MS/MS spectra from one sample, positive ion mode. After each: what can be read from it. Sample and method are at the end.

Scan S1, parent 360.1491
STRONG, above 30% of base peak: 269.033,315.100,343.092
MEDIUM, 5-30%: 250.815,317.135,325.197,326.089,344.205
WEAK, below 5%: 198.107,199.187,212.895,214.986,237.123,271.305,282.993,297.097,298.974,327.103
Best ion formula, uncertain: C12H26NO11+. A better scan would help confirm this. Much of the strong signal is not assigned to this ion. RT 14.5 min. Collision energy 35.

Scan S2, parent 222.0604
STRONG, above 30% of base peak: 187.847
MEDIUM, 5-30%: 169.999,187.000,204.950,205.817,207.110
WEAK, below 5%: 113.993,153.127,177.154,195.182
Best ion formula, uncertain: C7H12NO7+. A better scan would help confirm this. Much of the strong signal is not assigned to this ion. RT 14.5 min. Collision energy 35.

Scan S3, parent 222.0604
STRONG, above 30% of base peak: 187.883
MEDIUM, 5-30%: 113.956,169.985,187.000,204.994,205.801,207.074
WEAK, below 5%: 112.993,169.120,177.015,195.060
Best ion formula, uncertain: C7H12NO7+. A better scan would help confirm this. Much of the strong signal is not assigned to this ion. RT 14.5 min. Collision energy 35.

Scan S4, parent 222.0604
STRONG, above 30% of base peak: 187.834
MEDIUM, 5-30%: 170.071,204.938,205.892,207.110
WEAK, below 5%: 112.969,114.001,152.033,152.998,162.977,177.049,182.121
Best ion formula, uncertain: C7H12NO7+. A better scan would help confirm this. Much of the strong signal is not assigned to this ion. RT 14.5 min. Collision energy 35.

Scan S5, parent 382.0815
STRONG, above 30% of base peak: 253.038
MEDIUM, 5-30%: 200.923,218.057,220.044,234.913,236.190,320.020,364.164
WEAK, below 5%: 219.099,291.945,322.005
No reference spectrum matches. No formula scored well. RT 14.5 min. Collision energy 35.

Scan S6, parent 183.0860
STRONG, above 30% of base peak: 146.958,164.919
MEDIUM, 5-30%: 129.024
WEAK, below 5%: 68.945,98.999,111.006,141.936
Ion formula C6H15O6+; adduct and structure open. A better scan would help confirm this. Much of the strong signal is not assigned to this ion. RT 14.6 min. Collision energy 35.

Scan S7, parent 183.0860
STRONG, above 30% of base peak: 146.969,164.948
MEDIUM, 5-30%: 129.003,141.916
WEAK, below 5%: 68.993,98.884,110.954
Best ion formula, uncertain: C6H15O6+. Much of the strong signal is not assigned to this ion. RT 14.7 min. Collision energy 35.

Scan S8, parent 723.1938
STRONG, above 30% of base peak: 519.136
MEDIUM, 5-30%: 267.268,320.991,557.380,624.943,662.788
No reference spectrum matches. Candidate ion formulas, none certain: C27H40NaO21+ 0.43. RT 14.8 min. Collision energy 35.

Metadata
Listed for the study as a whole: Petroselinum crispum, blank sample
Mass spectrometer: LTQ-FT (Thermo Fisher Scientific)
Run details: organism: Petroselinum crispum; tissue: shoot; cultivar: Paramount; treatment: greenhouse grown, 34S labeled
Study: LC-MS analysis of parsley
